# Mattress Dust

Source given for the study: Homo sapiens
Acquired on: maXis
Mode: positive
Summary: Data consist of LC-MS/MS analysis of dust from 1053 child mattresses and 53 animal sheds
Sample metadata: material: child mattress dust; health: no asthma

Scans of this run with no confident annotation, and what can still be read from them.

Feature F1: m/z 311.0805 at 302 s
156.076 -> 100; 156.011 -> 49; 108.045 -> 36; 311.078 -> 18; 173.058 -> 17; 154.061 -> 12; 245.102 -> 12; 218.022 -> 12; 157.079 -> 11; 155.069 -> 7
Main product ions: 156.076 C6H10N3O2+, 156.011 C6H6NO2S+, 154.061 C6H8N3O2+, 108.045 C6H6NO+. Likely Sulfadimethoxine, COc1cc(NS(=O)(=O)c2ccc(N)cc2)nc(OC)n1 (C12H14N4O4S, [M+H]+). Likely class: Benzene and substituted derivatives.
Candidates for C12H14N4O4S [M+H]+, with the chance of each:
- Sulfadimethoxine, COc1cc(NS(=O)(=O)c2ccc(N)cc2)nc(OC)n1, p=0.78
- sulphamoprine, COc1cc(OC)nc(NS(=O)(=O)c2ccc(N)cc2)n1, p=0.09
- Sulfadoxine, COc1ncnc(NS(=O)(=O)c2ccc(N)cc2)c1OC, p=0.05
- none of these, p=0.08

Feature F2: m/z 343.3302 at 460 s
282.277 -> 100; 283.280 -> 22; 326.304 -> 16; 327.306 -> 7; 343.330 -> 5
Mass differences fit NH3 to 326.304. Ion C20H43N2O2+, likely [M+H]+ of C20H42N2O2; structure open.
Candidates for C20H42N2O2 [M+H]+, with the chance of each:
- N-[2-(2-hydroxyethylamino)ethyl]hexadecanamide, CCCCCCCCCCCCCCCC(=O)NCCNCCO, p=0.30
- CCCCCCCCCCCCCCCC(=O)N(CCN)CCO (in silico), p=0.09
- none of these, p=0.61

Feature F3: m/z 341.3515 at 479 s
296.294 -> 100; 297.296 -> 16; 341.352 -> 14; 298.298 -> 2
Mass differences fit C2H7N to 296.294. [M+H]+ of C21H44N2O; probably N-[3-(dimethylamino)propyl]hexadecanamide, CCCCCCCCCCCCCCCC(=O)NCCCN(C)C or a near isomer. Likely class: Fatty Acyls.
Candidates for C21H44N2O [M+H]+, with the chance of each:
- N-[3-(dimethylamino)propyl]hexadecanamide, CCCCCCCCCCCCCCCC(=O)NCCCN(C)C, p=0.71
- none of these, p=0.29

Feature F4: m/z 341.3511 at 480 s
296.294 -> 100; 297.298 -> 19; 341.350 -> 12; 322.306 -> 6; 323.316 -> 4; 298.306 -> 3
Mass differences fit C2H7N to 296.294. Tentatively N-[3-(dimethylamino)propyl]hexadecanamide, CCCCCCCCCCCCCCCC(=O)NCCCN(C)C or a related isomer (C21H44N2O, [M+H]+). A better scan would help confirm this.
Candidates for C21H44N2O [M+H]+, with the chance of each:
- N-[3-(dimethylamino)propyl]hexadecanamide, CCCCCCCCCCCCCCCC(=O)NCCCN(C)C, p=0.69
- none of these, p=0.31

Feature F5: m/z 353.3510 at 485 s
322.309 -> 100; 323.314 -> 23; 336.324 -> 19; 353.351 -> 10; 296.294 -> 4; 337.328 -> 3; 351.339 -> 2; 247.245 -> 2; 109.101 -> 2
Mass differences fit NH3 to 336.324, CH5N to 322.309. Probably FA 18:1 amide of putrescine, C22H44N2O, as [M+H]+.

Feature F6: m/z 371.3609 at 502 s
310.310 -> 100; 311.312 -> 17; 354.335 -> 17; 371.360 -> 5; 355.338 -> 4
Mass differences fit NH3 to 354.335. Ion C22H47N2O2+, likely [M+H]+ of C22H46N2O2; structure open.
Candidates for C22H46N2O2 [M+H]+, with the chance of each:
- N-[2-(2-hydroxyethylamino)ethyl]octadecanamide, CCCCCCCCCCCCCCCCCC(=O)NCCNCCO, p=0.30
- N-(2-aminoethyl)-N-(2-hydroxyethyl)octadecanamide, CCCCCCCCCCCCCCCCCC(=O)N(CCN)CCO, p=0.03
- none of these, p=0.67

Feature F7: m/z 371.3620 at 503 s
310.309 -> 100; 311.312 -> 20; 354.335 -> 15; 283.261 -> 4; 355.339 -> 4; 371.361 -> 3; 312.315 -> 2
Mass differences fit NH3 to 354.335. Ion C22H47N2O2+, likely [M+H]+ of C22H46N2O2; structure open.
Candidates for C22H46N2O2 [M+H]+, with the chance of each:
- N-[2-(2-hydroxyethylamino)ethyl]octadecanamide, CCCCCCCCCCCCCCCCCC(=O)NCCNCCO, p=0.30
- N-(2-aminoethyl)-N-(2-hydroxyethyl)octadecanamide, CCCCCCCCCCCCCCCCCC(=O)N(CCN)CCO, p=0.03
- none of these, p=0.67

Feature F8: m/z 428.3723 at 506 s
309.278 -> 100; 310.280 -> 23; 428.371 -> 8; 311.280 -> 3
Tentatively CCCCCCCCC=CCCCCCCCC(=O)OCC[N+](C)(CCO)CCO or a related isomer (C25H50NO4, [M]+).
Candidates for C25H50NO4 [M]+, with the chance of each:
- CCCCCCCCC=CCCCCCCCC(=O)OCC[N+](C)(CCO)CCO, p=0.59
- none of these, p=0.41

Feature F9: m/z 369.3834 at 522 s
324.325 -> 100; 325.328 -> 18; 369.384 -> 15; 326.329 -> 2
Mass differences fit C2H7N to 324.325. [M+H]+ of C23H48N2O; probably Stearamidopropyl dimethylamine, CCCCCCCCCCCCCCCCCC(=O)NCCCN(C)C or a near isomer.
Candidates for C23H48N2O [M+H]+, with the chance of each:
- Stearamidopropyl dimethylamine, CCCCCCCCCCCCCCCCCC(=O)NCCCN(C)C, p=0.80
- none of these, p=0.20

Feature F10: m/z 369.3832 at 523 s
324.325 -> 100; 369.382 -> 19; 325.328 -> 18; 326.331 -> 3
Mass differences fit C2H7N to 324.325. [M+H]+ of C23H48N2O; probably Stearamidopropyl dimethylamine, CCCCCCCCCCCCCCCCCC(=O)NCCCN(C)C or a near isomer. Likely class: Fatty Acyls.
Candidates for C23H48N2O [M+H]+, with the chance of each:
- Stearamidopropyl dimethylamine, CCCCCCCCCCCCCCCCCC(=O)NCCCN(C)C, p=0.80
- none of these, p=0.20

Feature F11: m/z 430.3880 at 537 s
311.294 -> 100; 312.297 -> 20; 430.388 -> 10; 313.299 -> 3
Tentatively bis(2-hydroxyethyl)-methyl-(2-octadecanoyloxyethyl)azanium, CCCCCCCCCCCCCCCCCC(=O)OCC[N+](C)(CCO)CCO or a related isomer (C25H52NO4, [M]+).
Candidates, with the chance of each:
- bis(2-hydroxyethyl)-methyl-(2-octadecanoyloxyethyl)azanium, CCCCCCCCCCCCCCCCCC(=O)OCC[N+](C)(CCO)CCO as [M]+, p=0.62
- 2-(2-prop-2-enoxyethoxy)ethyl octadecanoate, C=CCOCCOCCOC(=O)CCCCCCCCCCCCCCCCC as [M+NH4]+, p=0.04
- 2-[2-[2-(methylamino)ethoxy]ethoxy]ethyl octadecanoate, CCCCCCCCCCCCCCCCCC(=O)OCCOCCOCCNC as [M+H]+, p=0.03
- none of these, p=0.31

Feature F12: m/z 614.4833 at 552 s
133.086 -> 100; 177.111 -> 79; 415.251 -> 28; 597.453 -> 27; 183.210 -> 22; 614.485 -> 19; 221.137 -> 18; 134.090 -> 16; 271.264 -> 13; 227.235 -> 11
Mass differences fit NH3 to 597.453. Fragments: 597.453 C31H65O10+, 415.251 C18H39O10+, 183.210 C13H27+, 133.086 C6H13O3+. Tentatively CCCCCCCCCCCCCOCCOCCOCCOCCOCCOCCOCCOCCOCCO or a related isomer (C31H64O10, [M+NH4]+).
Candidates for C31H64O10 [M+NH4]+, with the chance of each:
- CCCCCCCCCCCCCOCCOCCOCCOCCOCCOCCOCCOCCOCCO, p=0.37
- CC(C)CCCCCCCCCCOCCOCCOCCOCCOCCOCCOCCOCCOCCO, p=0.06
- CCCCCCCCCCC(C)COCCOCCOCCOCCOCCOCCOCCOCCOCCO, p=0.04
- none of these, p=0.53

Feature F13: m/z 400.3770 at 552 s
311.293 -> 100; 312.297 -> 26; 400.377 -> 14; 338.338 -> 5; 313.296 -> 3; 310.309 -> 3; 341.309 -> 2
Tentatively 2-hydroxyethyl-dimethyl-(2-octadecanoyloxyethyl)azanium, CCCCCCCCCCCCCCCCCC(=O)OCC[N+](C)(C)CCO or a related isomer (C24H50NO3, [M]+).
Candidates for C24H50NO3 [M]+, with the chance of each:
- 2-hydroxyethyl-dimethyl-(2-octadecanoyloxyethyl)azanium, CCCCCCCCCCCCCCCCCC(=O)OCC[N+](C)(C)CCO, p=0.59
- none of these, p=0.41

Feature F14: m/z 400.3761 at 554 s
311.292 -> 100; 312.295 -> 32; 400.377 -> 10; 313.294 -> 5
Tentatively 2-hydroxyethyl-dimethyl-(2-octadecanoyloxyethyl)azanium, CCCCCCCCCCCCCCCCCC(=O)OCC[N+](C)(C)CCO or a related isomer (C24H50NO3, [M]+).
Candidates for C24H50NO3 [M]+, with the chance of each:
- 2-hydroxyethyl-dimethyl-(2-octadecanoyloxyethyl)azanium, CCCCCCCCCCCCCCCCCC(=O)OCC[N+](C)(C)CCO, p=0.59
- none of these, p=0.41

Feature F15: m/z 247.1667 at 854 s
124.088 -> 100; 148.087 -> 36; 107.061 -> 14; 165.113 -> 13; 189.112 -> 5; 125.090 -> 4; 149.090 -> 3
Ion formula probably C12H19N6+.

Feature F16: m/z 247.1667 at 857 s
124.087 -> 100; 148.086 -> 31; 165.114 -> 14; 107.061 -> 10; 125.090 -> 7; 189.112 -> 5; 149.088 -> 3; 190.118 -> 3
Ion formula probably C12H19N6+.
